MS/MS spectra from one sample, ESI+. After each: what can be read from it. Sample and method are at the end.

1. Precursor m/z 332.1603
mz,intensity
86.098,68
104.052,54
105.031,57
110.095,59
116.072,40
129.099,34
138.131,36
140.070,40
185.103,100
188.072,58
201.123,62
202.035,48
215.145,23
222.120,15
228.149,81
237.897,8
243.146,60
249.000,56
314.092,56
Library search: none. Formula candidates: C17H22N3O4+ (score 0.33, explains 69%). Low-mass fragments fit 116.072 C5H10NO2+, 86.098 C5H12N+. Retention 2.2 min.

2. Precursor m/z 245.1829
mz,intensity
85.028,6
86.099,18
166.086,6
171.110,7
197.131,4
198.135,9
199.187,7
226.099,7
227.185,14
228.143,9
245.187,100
Composition C12H25N2O3+; not identified further. A better scan would help confirm this. Retention 2.3 min.

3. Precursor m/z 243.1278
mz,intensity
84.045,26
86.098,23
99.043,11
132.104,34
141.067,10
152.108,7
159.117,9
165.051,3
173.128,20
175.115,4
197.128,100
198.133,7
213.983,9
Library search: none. No formula scored well. Low-mass fragments fit 86.098 C5H12N+, 84.045 C4H6NO+. Retention 2.4 min.

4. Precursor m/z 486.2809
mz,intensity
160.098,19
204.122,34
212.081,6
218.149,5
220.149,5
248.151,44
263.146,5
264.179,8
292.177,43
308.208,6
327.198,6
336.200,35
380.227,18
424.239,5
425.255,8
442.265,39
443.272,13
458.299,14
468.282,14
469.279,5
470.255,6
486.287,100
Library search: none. Formula candidates: C21H45NO9P+ (score 0.20, explains 84%); C23H40N3O8+ (score 0.13, explains 84%). Precursor loses HNCO to 443.272. Retention 2.6 min.

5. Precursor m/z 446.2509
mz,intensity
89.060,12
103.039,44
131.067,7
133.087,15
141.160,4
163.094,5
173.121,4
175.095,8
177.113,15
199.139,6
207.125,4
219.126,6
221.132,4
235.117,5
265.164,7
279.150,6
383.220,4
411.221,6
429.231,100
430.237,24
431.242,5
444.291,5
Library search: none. Formula candidates: C25H36NO6+ (score 0.23, explains 82%). Low-mass fragments fit 103.039 C4H7O3+, 89.060 C4H9O2+. Retention 2.6 min.

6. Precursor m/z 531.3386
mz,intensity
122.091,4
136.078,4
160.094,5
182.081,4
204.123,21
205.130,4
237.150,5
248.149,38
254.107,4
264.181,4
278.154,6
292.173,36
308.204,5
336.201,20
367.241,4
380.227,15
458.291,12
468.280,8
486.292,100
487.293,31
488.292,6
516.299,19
Tentative composition C24H51O12+. Another ion of the same compound would help confirm this. Some main peaks are unassigned, so the spectrum may be mixed. Retention 2.6 min.

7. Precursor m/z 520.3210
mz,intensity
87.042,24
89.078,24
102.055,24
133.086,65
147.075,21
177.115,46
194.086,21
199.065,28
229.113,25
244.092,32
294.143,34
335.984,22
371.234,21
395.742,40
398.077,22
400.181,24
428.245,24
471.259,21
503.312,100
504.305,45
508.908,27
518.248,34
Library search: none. No formula scored well. Low-mass fragments fit 102.055 C4H8NO2+, 87.042 C4H7O2+. Retention 2.8 min.

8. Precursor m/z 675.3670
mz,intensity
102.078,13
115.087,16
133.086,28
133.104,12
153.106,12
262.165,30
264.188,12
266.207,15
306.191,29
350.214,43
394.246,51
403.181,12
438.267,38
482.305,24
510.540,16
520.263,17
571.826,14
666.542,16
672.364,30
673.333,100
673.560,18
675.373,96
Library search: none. No formula scored well. Low-mass fragments fit 115.087 C5H11N2O+. Retention 3.0 min.

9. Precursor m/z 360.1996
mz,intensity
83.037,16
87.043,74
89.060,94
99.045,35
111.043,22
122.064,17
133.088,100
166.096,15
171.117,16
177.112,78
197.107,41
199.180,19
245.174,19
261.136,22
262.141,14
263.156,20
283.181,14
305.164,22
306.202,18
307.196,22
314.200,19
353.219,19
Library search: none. No formula scored well. Low-mass fragments fit 89.060 C4H9O2+, 87.043 C4H7O2+. Retention 3.1 min.

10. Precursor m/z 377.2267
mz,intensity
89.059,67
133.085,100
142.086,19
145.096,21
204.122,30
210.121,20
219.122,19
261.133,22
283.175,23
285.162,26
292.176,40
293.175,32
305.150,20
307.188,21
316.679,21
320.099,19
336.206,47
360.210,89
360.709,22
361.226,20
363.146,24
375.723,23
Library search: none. No formula scored well. Low-mass fragments fit 89.059 C4H9O2+. Retention 3.1 min.

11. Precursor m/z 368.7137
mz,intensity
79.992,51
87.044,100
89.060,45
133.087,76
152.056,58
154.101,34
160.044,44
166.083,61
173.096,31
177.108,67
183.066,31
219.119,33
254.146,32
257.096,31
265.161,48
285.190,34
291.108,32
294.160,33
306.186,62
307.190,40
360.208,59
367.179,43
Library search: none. No formula scored well. Low-mass fragments fit 89.060 C4H9O2+, 87.044 C4H7O2+. Retention 3.1 min.

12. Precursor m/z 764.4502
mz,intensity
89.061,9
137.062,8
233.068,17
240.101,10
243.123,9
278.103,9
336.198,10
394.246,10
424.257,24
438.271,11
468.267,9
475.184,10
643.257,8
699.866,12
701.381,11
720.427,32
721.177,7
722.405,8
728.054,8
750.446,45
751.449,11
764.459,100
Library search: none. No formula scored well. Precursor loses C3H6 to 722.405. Low-mass fragments fit 89.061 C4H9O2+. Retention 3.1 min.

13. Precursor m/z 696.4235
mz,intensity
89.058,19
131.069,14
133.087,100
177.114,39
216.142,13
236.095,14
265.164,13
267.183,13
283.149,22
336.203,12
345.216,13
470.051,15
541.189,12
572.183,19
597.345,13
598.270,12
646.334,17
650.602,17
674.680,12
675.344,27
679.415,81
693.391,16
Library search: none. Formula candidates: C37H63NO9P+ (score 0.15, explains 69%). Low-mass fragments fit 89.058 C4H9O2+. Retention 3.1 min.

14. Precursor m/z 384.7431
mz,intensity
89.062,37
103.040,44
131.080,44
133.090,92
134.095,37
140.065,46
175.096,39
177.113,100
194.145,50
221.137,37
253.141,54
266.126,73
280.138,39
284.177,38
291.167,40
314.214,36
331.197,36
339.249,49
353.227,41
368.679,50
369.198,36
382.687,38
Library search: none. No formula scored well. Low-mass fragments fit 131.080 C5H11N2O2+. Retention 3.2 min.

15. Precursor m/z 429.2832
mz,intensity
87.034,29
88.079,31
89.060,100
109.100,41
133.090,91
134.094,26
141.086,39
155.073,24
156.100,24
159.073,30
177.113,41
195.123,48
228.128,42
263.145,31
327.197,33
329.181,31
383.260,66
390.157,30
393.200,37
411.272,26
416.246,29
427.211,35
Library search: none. No formula scored well. Precursor loses H2O to 411.272. Low-mass fragments fit 89.060 C4H9O2+. Retention 3.2 min.

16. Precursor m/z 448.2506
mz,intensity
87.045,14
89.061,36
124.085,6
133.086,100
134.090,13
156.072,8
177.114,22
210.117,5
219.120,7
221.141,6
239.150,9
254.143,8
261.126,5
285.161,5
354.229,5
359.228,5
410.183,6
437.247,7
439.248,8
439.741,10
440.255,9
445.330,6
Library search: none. No formula scored well. Low-mass fragments fit 89.061 C4H9O2+, 87.045 C4H7O2+. Retention 3.3 min.

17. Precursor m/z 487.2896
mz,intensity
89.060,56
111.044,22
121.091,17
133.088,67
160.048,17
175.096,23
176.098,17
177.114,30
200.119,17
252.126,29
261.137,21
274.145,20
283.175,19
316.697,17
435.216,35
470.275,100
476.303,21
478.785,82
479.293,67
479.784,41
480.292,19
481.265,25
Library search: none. No formula scored well. Low-mass fragments fit 89.060 C4H9O2+. Retention 3.3 min.

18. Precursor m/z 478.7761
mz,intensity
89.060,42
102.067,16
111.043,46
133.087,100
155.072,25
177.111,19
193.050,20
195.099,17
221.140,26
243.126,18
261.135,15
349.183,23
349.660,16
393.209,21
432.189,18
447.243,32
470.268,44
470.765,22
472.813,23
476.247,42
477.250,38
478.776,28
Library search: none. No formula scored well. Low-mass fragments fit 89.060 C4H9O2+. Retention 3.3 min.

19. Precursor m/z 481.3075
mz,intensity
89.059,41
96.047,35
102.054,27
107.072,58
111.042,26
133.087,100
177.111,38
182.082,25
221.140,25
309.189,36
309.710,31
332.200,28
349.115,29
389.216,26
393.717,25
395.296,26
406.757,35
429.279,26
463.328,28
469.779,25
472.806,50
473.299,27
Tentative composition C25H46NaO7+. The call may need more than this one scan. Some main peaks are unassigned, so the spectrum may be mixed. Retention 3.4 min.

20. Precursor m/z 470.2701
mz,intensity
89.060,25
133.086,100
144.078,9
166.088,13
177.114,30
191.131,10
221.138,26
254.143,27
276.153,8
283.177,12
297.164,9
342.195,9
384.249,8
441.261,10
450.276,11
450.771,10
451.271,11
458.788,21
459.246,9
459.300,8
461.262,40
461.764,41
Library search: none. No formula scored well. Low-mass fragments fit 89.060 C4H9O2+. Retention 3.4 min.

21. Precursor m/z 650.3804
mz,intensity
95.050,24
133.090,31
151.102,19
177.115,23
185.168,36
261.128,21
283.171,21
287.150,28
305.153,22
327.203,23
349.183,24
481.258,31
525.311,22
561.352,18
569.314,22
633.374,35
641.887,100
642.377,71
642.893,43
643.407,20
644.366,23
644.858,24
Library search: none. No formula scored well. Retention 3.4 min.

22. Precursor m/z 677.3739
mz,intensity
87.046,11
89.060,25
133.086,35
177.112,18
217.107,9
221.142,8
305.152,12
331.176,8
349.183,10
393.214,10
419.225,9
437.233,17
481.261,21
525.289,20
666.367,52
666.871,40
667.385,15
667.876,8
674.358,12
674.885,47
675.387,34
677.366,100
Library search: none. No formula scored well. Low-mass fragments fit 89.060 C4H9O2+, 87.046 C4H7O2+. Retention 3.4 min.

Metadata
Species: Homo sapiens
Acquired on: maXis
Preparation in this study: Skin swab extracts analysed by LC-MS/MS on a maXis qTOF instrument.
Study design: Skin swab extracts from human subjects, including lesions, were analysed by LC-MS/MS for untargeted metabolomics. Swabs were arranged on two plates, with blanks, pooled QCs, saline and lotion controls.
Material: skin swab extract
Project: skin swabs
Tags: skin swabs, lesions
Repository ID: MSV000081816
